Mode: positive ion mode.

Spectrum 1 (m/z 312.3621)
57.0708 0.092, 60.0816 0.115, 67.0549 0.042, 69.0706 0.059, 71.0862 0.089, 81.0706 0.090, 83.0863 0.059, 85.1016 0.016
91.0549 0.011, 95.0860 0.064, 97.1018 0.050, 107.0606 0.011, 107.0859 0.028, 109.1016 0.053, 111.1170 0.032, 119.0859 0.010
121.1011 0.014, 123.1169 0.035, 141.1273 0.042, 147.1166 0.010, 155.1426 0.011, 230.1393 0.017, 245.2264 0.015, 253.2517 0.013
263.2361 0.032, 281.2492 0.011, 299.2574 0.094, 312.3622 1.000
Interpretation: The ion is C21H46N+. A better scan would help confirm this. Retention time: 125 s.

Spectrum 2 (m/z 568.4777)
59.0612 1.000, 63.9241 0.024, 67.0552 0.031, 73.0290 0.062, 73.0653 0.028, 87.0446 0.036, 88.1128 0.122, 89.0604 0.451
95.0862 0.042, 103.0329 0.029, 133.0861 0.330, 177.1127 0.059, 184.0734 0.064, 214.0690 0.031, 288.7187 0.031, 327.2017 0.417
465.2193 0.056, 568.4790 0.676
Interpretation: C30H66NO8+; most likely C30H62O8 as [M+NH4]+. No structure assigned. A better scan would help confirm this. Retention time: 126 s.
Fragment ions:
  568.4790 = C30H66NO8+ precursor
  327.2017 = C14H31O8+
  95.0862 = C7H11+
  73.0290 = C3H5O2+
Chance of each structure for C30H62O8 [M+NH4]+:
  CCCCCCCCCCCCCCCCOCCOCCOCCOCCOCCOCCOCCO: 27%
  none of these: 73%

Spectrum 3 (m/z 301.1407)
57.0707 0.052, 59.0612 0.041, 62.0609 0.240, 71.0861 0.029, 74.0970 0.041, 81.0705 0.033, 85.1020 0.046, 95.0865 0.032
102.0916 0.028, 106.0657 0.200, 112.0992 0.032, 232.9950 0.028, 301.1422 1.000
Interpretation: Small ions: 106.0657 C7H8N+, 95.0865 C7H11+, 85.1020 C6H13+, 81.0705 C6H9+, 74.0970 C4H12N+, 71.0861 C5H11+, 62.0609 C2H8NO+, 59.0612 C2H7N2+, 57.0707 C4H9+. Candidate ion formulas, none certain: C14H25N2OS2+, score 0.21; C14H17N6O2+, score 0.13; C13H21N2O6+, score 0.11. Retention time: 126 s.

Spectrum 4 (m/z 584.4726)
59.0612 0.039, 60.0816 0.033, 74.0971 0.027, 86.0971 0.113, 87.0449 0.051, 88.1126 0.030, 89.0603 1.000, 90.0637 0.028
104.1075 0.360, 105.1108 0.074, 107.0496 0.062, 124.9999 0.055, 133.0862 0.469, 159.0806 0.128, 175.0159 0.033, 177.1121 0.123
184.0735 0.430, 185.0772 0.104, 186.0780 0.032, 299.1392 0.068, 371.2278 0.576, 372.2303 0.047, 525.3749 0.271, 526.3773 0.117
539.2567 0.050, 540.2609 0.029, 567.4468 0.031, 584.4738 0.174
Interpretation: Small ions: 104.1075 C5H14NO+, 89.0603 C4H9O2+, 87.0449 C4H7O2+, 86.0971 C5H12N+. Retention time: 126 s.

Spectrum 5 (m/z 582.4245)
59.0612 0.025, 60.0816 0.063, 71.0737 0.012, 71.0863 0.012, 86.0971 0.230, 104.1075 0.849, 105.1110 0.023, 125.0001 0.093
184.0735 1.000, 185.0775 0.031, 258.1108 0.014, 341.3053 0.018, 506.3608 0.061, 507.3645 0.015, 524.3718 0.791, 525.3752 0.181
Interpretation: Small ions: 104.1075 C5H14NO+, 86.0971 C5H12N+, 60.0816 C3H10N+. Retention time: 127 s.

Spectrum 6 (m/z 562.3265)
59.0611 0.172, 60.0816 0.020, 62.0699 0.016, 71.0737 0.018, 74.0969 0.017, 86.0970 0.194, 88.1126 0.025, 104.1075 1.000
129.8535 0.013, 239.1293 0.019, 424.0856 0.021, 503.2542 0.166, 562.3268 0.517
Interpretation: Tentatively the lipid LPC 18:0 (C26H54NO7P, [M+K]+). Retention time: 127 s.
Fragment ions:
  562.3268 = C26H54KNO7P+ precursor
  503.2542 = C23H45KO7P+ (C3H9N lost)
  104.1075 = C5H14NO+
  86.0970 = C5H12N+

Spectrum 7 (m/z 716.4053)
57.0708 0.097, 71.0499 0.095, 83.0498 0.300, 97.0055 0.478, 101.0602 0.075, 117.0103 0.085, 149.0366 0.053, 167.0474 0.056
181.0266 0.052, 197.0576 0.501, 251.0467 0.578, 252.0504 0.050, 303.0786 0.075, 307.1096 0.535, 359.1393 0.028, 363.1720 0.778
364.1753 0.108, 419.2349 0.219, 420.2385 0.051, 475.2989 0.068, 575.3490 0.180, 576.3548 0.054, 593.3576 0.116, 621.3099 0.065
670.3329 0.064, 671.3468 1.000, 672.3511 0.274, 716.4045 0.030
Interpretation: Precursor loses C2H7N to 671.3468. Small ions: 57.0708 C4H9+. Retention time: 129 s.

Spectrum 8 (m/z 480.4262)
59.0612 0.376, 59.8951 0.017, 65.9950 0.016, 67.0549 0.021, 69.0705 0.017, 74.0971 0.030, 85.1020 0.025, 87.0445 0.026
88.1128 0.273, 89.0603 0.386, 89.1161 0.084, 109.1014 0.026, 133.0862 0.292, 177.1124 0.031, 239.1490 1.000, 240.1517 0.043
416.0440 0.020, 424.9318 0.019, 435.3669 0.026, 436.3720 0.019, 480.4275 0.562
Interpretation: Ion formula probably C26H58NO6+. Retention time: 129 s.
Fragment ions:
  480.4275 = C26H58NO6+ precursor
  239.1490 = C10H23O6+

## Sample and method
Organism: Homo sapiens
Material: plasma
Extract: chloroform/methanol (2:1)
Dataset: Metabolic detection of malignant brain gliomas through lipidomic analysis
